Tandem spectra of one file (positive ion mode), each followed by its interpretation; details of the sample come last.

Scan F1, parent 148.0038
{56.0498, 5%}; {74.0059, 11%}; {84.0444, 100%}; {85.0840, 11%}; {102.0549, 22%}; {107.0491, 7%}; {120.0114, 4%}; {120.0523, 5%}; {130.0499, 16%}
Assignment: Composition C2H7NNaO3S+; not identified further. Another ion of the same compound would help confirm this. Much of the strong signal is not assigned to this ion. Retention time: 0.5 min.

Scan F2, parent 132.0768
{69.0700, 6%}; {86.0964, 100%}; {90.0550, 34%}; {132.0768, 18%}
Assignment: Composition C4H10N3O2+; not identified further. Much of the strong signal is not assigned to this ion. Retention time: 0.4 min.

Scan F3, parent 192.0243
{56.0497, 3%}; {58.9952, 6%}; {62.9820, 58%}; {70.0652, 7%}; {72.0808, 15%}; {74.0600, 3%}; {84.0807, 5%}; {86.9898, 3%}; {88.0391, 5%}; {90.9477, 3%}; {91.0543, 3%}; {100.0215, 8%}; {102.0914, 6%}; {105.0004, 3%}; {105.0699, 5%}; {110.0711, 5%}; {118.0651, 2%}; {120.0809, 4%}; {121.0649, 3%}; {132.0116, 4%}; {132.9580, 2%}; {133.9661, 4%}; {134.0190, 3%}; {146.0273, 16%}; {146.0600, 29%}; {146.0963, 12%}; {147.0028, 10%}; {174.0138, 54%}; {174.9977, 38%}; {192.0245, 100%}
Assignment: Losses from the precursor: NH3 to 174.9977, H2O to 174.0138, CH3NO to 147.0028, C5H7NO3 to 62.9820. No formula scored well. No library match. Retention time: 0.5 min.

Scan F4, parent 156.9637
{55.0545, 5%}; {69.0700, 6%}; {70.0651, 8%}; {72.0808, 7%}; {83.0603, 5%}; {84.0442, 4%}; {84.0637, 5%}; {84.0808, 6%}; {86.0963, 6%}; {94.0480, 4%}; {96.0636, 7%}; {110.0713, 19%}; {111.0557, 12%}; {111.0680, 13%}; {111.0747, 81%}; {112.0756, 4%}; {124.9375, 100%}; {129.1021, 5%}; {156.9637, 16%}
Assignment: Losses from the precursor: CH4O to 124.9375. No formula scored well. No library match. Retention time: 0.5 min.

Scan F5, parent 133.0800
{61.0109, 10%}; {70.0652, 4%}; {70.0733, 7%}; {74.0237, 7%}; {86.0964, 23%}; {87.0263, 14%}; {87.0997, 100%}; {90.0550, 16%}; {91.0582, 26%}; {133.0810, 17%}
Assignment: Composition C4H10N3O2+; not identified further. What was isolated is the M+1 isotope of that ion. Retention time: 0.4 min.

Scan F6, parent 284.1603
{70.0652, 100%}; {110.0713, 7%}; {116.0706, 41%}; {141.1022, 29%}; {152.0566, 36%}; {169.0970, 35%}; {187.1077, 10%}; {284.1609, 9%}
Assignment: Tentatively Pro-Ala-Pro, CC(NC(=O)C1CCCN1)C(=O)N1CCCC1C(=O)O or a related isomer (C13H21N3O4, [M+H]+). Retention time: 0.6 min.
Fragment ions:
  70.0652 C4H8N+
  110.0713 C5H8N3+ (C8H14O4 lost)
  116.0706 C5H10NO2+ (C8H12N2O2 lost)
  141.1022 C7H13N2O+ (C6H9NO3 lost)
  169.0970 C8H13N2O2+ (C5H9NO2 lost)
  187.1077 C8H15N2O3+ (C5H7NO lost)
  284.1609 C13H22N3O4+ (precursor)
Candidates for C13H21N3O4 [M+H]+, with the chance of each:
  56% Pro-Ala-Pro, CC(NC(=O)C1CCCN1)C(=O)N1CCCC1C(=O)O
  4% Ala-Pro-Pro, CC(N)C(=O)N1CCCC1C(=O)N1CCCC1C(=O)O
  40% other

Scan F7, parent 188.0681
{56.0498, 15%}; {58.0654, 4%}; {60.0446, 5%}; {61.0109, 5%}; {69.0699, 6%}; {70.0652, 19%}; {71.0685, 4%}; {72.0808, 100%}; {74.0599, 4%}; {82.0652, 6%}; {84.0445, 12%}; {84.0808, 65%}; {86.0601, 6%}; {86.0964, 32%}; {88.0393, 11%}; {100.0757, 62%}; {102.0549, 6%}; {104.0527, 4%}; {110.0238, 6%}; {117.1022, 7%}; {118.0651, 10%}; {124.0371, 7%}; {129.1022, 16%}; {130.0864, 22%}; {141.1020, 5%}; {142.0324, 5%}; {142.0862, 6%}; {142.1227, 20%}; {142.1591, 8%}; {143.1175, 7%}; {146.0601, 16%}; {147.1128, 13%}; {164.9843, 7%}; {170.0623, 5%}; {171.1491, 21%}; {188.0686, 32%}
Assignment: Best ion formula, uncertain: C9H11NNaO2+. Another ion of the same compound would help confirm this. Retention time: 0.5 min.

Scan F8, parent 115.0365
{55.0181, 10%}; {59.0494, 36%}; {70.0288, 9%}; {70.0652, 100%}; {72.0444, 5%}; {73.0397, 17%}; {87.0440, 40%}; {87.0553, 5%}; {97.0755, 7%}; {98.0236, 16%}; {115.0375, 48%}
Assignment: Small ions: 73.0397 C2H5N2O+, 70.0288 C3H4NO+, 59.0494 C3H7O+. No formula scored well. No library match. Retention time: 0.5 min.

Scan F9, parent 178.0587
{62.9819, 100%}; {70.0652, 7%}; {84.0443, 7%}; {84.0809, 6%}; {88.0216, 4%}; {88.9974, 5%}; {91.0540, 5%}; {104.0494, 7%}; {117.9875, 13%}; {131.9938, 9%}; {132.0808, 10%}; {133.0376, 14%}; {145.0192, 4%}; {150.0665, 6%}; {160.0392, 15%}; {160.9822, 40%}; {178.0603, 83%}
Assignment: Losses from the precursor: CH3NO to 133.0376. Small ions: 84.0443 C4H6NO+, 70.0652 C4H8N+. No formula scored well. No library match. Retention time: 0.5 min.

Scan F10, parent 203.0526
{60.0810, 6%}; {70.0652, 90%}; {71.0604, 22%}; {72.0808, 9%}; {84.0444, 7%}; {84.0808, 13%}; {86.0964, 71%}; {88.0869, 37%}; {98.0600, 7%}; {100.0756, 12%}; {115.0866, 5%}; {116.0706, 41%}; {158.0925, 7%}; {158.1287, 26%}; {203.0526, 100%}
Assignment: Small ions: 98.0600 C5H8NO+, 84.0444 C4H6NO+, 71.0604 C3H7N2+. No formula scored well. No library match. Retention time: 0.4 min.

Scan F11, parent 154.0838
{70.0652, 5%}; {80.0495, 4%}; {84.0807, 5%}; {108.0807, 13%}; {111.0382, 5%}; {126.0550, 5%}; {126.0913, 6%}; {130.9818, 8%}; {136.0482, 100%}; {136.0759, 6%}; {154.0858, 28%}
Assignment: Composition C6H13NNaO2+; not identified further. Another ion of the same compound would help confirm this. Retention time: 0.5 min.

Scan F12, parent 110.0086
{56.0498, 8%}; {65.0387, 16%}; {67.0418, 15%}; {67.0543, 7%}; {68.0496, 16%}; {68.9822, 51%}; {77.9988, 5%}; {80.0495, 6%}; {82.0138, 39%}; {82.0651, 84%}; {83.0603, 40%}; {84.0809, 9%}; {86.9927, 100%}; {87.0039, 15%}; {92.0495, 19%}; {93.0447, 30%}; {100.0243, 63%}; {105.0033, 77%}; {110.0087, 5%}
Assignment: Reads as magnesium adduct ion (MgC3H4NO2+). Retention time: 0.5 min.

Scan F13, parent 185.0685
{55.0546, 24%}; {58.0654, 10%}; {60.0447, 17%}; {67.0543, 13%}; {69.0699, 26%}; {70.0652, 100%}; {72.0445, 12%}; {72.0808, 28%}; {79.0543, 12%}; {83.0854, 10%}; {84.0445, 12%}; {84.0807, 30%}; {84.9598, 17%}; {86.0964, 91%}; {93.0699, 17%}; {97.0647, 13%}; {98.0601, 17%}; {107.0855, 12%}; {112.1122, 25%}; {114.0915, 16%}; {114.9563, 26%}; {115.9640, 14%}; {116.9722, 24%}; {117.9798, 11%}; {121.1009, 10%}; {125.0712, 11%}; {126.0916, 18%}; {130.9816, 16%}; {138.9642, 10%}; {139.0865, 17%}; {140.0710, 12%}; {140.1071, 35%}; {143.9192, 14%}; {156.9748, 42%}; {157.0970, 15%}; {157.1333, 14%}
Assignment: Best ion formula, uncertain: C6H14KN2O2+. Another ion of the same compound would help confirm this. Retention time: 0.5 min.
Fragment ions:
  55.0546 C4H7+ (C2H7KN2O2 lost)
  58.0654 C3H8N+ (C3H6KNO2 lost)
  60.0447 C2H6NO+ (C4H8KNO lost)
  67.0543 C5H7+ (CH7KN2O2 lost)
  69.0699 C5H9+ (CH5KN2O2 lost)
  70.0652 C4H8N+ (C2H6KNO2 lost)
  72.0445 C3H6NO+ (C3H8KNO lost)
  72.0808 C4H10N+ (C2H4KNO2 lost)
  79.0543 C6H7+ (H7KN2O2 lost)
  83.0854 C6H11+ (H3KN2O2 lost)
  84.0445 C4H6NO+ (C2H8KNO lost)
  84.0807 C5H10N+ (CH4KNO2 lost)
  86.0964 C5H12N+ (CH2KNO2 lost)
  97.0647 C6H9O+ (H5KN2O lost)
  98.0601 C5H8NO+ (CH6KNO lost)
  114.0915 C6H12NO+ (H2KNO lost)

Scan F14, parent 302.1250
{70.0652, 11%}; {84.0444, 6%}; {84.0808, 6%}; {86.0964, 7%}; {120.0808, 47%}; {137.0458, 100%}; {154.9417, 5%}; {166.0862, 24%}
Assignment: Small ions: 137.0458 C5H5N4O+, 120.0808 C8H10N+, 86.0964 C5H12N+, 84.0808 C5H10N+, 84.0444 C4H6NO+, 70.0652 C4H8N+. Formula candidates: C14H16N5O3+ (score 0.27, explains 82%). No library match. Retention time: 0.6 min.

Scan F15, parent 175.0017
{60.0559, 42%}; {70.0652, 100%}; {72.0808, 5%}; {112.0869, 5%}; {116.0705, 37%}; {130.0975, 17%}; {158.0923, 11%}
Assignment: No formula scored well. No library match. Retention time: 0.5 min.

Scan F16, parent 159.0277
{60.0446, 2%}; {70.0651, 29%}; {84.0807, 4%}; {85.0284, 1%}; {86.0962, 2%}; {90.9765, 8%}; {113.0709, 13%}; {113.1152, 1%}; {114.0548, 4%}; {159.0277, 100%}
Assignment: Best ion formula, uncertain: C5H4N4NaO+. Possibly formed in the source. Retention time: 0.5 min.

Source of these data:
Sample origin: Mus musculus
Mass spectrometer: Q Exactive
Study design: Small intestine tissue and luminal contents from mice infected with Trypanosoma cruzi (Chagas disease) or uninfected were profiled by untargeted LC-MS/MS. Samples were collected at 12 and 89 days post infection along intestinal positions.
Setting: ileum
Distance from anus: 10 cm
Material: small intestine tissue
Health: healthy
Time: 12 days post infection
Method: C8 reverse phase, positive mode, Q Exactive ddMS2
Treatment: uninfected control
Title: Mice GIMap Small-Intestine Positive
Accession: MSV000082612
